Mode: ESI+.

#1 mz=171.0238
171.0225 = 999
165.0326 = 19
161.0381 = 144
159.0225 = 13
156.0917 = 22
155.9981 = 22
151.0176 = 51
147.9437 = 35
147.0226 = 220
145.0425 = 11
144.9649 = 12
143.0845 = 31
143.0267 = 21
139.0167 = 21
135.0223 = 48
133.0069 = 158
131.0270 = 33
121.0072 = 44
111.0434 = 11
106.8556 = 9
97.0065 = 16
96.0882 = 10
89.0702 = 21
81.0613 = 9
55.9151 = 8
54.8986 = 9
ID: Precursor loses HF to 151.0176. tR 55 s.

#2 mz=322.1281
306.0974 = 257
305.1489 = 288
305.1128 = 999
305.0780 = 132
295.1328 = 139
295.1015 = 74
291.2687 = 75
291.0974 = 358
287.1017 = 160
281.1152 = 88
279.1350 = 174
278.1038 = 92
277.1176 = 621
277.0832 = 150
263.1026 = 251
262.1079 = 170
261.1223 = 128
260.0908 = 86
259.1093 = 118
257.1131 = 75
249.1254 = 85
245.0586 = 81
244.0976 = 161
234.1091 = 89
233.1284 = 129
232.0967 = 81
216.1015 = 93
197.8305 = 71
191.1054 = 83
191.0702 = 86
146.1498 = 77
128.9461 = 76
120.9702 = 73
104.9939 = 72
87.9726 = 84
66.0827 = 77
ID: Tentative composition C16H20NO6+. This spectrum alone may not be enough to confirm it. Some main peaks are unassigned, so the spectrum may be mixed. tR 69 s.

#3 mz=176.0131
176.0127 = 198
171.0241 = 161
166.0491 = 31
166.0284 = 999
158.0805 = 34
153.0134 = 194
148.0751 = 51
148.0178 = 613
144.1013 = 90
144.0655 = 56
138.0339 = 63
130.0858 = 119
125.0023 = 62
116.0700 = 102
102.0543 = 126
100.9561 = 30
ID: Precursor loses CO to 148.0178. tR 50 s.

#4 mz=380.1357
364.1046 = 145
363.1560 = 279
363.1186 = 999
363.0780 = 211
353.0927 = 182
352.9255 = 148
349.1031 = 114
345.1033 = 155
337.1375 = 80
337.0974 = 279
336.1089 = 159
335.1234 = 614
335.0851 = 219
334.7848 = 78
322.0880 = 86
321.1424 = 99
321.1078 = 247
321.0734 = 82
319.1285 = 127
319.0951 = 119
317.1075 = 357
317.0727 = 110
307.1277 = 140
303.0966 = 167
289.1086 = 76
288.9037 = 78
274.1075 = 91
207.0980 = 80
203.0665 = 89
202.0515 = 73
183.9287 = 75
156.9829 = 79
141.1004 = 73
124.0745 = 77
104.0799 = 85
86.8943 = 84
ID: Likely metal adduct ion. tR 64 s.

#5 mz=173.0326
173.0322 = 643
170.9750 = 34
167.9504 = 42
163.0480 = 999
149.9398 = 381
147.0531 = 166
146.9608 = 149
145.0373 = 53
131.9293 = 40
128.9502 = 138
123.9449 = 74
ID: Likely inorganic or metal-containing ion. tR 45 s.

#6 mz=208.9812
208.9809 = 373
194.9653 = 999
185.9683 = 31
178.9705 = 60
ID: Likely inorganic or metal-containing ion. tR 46 s.

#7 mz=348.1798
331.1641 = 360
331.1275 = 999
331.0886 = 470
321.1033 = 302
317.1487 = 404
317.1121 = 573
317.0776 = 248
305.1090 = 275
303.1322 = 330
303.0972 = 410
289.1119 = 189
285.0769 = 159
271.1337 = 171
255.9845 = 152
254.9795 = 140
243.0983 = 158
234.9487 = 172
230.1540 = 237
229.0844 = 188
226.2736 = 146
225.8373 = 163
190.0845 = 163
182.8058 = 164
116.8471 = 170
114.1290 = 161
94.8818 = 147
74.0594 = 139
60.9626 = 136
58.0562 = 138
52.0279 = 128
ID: Tentative composition C19H26NO5+. Some main peaks are unassigned, so the spectrum may be mixed. tR 42 s.

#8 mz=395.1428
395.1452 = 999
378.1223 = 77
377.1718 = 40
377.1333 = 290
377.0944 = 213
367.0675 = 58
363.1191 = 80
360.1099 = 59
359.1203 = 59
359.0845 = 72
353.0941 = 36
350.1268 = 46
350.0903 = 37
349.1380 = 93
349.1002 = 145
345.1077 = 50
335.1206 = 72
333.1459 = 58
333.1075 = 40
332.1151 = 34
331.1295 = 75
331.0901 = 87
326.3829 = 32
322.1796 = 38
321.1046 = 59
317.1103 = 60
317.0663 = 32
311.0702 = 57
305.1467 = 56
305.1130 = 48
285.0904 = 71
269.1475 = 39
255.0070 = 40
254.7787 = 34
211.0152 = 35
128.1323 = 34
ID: Likely metal adduct ion. tR 59 s.

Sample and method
Source given for the study: environmental samples
Mass spectrometer: Q Exactive
Material: deep seawater dissolved organic matter
Setting: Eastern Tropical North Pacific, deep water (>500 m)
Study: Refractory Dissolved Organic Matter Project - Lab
Keywords: dissolved organic matter
MassIVE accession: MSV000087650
